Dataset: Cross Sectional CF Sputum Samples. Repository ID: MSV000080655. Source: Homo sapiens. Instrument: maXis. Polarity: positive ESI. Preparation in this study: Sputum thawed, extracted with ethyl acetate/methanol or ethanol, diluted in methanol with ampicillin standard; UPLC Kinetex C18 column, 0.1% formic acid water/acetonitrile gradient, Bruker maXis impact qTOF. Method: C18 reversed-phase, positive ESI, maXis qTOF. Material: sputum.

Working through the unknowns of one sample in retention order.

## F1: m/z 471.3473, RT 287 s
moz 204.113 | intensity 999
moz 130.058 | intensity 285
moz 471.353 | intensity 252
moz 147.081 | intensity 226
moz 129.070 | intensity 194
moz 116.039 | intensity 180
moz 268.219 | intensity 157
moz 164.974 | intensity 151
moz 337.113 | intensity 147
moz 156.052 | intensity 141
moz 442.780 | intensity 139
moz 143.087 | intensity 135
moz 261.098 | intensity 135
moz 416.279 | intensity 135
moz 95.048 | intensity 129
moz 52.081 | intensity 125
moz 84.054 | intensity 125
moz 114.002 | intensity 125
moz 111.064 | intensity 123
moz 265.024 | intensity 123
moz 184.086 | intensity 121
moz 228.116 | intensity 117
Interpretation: Tentative composition C30H47O4+. Some main peaks are unassigned, so the spectrum may be mixed.

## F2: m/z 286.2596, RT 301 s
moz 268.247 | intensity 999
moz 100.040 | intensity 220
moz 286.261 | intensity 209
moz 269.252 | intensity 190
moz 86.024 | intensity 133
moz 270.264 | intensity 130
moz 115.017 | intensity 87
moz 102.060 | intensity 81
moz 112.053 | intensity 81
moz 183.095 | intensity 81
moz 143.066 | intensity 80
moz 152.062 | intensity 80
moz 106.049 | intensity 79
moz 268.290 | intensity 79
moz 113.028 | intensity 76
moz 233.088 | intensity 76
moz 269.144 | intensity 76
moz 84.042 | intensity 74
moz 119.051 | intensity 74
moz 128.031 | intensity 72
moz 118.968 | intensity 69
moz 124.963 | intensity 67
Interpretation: Small ions: 86.024 C3H4NO2+. No formula scored well. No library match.

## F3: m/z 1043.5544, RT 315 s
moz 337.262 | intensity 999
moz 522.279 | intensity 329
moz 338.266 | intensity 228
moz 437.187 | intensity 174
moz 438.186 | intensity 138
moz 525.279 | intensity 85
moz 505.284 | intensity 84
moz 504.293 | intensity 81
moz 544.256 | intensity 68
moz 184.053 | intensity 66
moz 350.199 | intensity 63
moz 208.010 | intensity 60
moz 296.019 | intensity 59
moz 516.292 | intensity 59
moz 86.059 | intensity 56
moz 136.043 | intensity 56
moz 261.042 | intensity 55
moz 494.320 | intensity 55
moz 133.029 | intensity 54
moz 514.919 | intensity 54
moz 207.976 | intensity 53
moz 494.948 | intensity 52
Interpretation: Tentatively the lipid LPS 18:2 (C24H44NO9P, [2M+H]+). Another ion of the same compound would help confirm this.
Peak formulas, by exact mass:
  350.199 C16H34NO3P2+
  261.042 C12H10N2O3P+
  208.010 C5H6NO8+
  207.976 CH8NO7P2+
  133.029 C8H5O2+
  86.059 C4H8NO+
